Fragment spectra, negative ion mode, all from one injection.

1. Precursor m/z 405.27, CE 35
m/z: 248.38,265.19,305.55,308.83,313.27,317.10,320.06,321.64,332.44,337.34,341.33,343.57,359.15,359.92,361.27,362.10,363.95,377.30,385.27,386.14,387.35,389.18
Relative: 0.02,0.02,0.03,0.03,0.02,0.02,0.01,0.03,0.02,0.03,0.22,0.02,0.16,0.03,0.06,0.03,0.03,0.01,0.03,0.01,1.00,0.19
Tentative composition C21H41O5S-. The call may need more than this one scan. Elutes at 5443 s.

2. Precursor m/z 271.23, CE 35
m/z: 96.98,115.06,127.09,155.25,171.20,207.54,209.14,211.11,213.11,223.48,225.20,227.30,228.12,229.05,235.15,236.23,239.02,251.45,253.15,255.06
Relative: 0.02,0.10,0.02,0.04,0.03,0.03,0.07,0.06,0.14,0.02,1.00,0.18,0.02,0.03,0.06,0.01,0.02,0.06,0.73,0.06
Tentative composition C16H31O3-. The call may need more than this one scan. Elutes at 5201 s.

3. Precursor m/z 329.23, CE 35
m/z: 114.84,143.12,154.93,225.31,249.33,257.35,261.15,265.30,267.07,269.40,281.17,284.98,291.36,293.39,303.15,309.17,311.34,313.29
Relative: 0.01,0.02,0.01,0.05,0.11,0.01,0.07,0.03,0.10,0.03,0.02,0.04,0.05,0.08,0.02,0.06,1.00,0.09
Tentative composition C18H33O5-. Another ion of the same compound would help confirm this. Elutes at 5295 s.

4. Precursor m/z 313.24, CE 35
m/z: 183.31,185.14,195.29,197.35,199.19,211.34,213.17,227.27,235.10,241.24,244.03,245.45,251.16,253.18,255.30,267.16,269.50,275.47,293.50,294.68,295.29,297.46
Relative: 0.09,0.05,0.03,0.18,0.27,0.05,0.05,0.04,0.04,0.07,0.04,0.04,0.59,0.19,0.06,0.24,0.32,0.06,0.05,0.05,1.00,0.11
Tentative composition C18H33O4-. The call may need more than this one scan. Elutes at 5109 s.

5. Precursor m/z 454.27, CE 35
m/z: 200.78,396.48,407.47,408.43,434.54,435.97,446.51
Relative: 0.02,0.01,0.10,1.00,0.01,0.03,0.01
Tentative composition C26H36N3O4-. This scan alone may not settle the call. Elutes at 5325 s.

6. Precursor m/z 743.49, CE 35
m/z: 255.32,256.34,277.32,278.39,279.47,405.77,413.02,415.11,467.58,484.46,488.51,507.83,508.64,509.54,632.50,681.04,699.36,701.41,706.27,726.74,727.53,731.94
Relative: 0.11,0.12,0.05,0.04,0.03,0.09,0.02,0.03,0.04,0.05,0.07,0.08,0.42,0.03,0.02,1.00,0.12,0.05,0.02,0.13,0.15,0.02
Tentative composition C38H73NaO10P-. Another ion of the same compound would help confirm this. Elutes at 5370 s.

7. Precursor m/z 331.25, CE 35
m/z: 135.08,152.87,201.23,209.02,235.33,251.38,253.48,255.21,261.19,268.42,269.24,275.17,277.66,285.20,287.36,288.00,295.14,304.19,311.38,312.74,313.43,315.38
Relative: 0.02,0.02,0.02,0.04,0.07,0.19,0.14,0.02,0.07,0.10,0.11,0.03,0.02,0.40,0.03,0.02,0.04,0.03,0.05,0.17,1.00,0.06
Tentative composition C18H35O5-. Another ion of the same compound would help confirm this. Elutes at 5449 s.

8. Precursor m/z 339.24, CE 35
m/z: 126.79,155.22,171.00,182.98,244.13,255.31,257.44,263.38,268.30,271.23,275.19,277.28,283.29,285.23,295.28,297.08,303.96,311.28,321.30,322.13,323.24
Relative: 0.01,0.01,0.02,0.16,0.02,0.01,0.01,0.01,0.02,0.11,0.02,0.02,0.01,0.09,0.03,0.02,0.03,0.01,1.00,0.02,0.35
Tentative composition C23H31O2-. The call may need more than this one scan. Elutes at 5260 s.

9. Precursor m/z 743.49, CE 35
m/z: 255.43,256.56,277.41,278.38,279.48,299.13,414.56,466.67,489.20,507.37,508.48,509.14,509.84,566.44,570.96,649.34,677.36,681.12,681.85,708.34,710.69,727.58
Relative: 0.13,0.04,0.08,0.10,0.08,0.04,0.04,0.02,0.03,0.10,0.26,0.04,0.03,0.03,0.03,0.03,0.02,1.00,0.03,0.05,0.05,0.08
Tentative composition C38H73NaO10P-. Another ion of the same compound would help confirm this. Elutes at 5195 s.

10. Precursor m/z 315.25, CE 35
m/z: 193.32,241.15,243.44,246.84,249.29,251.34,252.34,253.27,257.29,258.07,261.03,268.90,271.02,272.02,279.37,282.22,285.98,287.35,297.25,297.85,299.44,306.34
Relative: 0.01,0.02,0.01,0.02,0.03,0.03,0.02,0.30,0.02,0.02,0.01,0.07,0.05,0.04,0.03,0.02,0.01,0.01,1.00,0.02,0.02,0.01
Tentative composition C18H35O4-. The call may need more than this one scan. Elutes at 5440 s.

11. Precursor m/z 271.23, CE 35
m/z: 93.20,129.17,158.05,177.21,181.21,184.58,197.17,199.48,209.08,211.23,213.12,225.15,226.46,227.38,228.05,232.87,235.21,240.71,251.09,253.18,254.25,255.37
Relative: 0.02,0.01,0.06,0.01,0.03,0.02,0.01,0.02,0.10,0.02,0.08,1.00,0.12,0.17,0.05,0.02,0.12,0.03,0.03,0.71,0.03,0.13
Tentative composition C16H31O3-. This scan alone may not settle the call. Elutes at 5323 s.

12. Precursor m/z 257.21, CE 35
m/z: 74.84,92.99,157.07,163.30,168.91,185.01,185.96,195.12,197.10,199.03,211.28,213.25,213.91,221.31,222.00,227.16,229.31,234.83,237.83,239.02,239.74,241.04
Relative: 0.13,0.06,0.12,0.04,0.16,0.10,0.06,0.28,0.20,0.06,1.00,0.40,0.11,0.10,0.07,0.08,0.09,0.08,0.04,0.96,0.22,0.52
Tentative composition C15H29O3-. The call may need more than this one scan. Elutes at 5520 s.

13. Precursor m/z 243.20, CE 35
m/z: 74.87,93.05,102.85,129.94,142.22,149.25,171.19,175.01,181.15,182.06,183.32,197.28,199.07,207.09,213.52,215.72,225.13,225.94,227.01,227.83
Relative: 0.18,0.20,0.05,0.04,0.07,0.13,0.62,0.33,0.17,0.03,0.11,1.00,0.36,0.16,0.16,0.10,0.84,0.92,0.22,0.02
Tentative composition C14H27O3-. This scan alone may not settle the call. Elutes at 5160 s.

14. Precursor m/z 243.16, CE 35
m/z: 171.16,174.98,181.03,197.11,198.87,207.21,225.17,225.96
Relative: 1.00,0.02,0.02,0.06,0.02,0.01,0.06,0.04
Tentative composition C13H23O4-. This scan alone may not settle the call. The spectrum may be mixed. Elutes at 5066 s.

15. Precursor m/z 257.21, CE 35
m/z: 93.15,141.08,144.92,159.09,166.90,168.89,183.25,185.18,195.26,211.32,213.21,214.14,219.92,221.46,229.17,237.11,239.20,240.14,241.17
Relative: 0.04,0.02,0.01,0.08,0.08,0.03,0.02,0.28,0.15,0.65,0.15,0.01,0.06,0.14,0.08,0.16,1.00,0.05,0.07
Tentative composition C15H29O3-. The call may need more than this one scan. Elutes at 5334 s.

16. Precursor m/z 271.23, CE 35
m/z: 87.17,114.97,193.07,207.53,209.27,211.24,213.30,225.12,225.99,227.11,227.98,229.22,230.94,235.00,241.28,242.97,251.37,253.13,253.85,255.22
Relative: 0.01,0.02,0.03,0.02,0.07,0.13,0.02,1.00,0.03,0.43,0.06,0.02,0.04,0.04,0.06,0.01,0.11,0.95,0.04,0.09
Tentative composition C16H31O3-. The call may need more than this one scan. Elutes at 5470 s.

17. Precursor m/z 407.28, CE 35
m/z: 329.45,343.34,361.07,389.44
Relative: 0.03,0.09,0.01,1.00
Tentative composition C24H39O5-. May be an in-source fragment. The spectrum may be mixed. Elutes at 5386 s.

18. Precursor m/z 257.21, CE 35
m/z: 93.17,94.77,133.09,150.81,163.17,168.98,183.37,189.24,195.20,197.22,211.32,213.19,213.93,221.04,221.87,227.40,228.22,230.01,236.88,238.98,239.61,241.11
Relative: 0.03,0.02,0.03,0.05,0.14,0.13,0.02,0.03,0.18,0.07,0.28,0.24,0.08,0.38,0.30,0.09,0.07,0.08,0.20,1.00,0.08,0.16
Tentative composition C15H29O3-. The call may need more than this one scan. Elutes at 5372 s.

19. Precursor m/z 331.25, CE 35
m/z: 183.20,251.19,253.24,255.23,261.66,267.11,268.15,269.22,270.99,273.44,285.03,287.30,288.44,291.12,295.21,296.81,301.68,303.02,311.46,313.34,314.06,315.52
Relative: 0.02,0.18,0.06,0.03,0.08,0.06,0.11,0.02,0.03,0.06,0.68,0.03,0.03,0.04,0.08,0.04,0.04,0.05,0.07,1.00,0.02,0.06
Tentative composition C18H35O5-. Another ion of the same compound would help confirm this. Elutes at 5278 s.

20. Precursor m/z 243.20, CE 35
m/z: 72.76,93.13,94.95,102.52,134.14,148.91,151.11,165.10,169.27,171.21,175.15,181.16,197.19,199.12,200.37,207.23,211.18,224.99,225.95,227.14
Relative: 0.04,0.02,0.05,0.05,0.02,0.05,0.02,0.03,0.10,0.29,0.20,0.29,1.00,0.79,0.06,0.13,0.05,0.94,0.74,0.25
Tentative composition C14H27O3-. This scan alone may not settle the call. The spectrum may be mixed. Elutes at 5195 s.

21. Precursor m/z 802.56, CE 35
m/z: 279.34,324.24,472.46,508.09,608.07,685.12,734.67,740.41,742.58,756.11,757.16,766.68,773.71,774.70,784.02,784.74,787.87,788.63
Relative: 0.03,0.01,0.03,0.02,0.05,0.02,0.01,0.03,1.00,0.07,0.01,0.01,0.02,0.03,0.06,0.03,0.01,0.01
Tentative composition C43H81NO10P-. The call may need more than this one scan. Estimated probability 0.65. Elutes at 5108 s.

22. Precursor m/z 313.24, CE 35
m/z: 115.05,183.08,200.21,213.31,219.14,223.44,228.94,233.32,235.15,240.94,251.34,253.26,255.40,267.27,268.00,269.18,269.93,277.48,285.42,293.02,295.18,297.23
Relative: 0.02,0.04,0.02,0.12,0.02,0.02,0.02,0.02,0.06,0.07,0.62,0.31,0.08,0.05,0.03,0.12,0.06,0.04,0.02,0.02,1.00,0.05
Tentative composition C18H33O4-. The call may need more than this one scan. Elutes at 5479 s.

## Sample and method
Acquired on: LTQ-FT (Thermo Fisher Scientific)
This injection: blank injection
Study: LC-MS analysis of parsley
Accession: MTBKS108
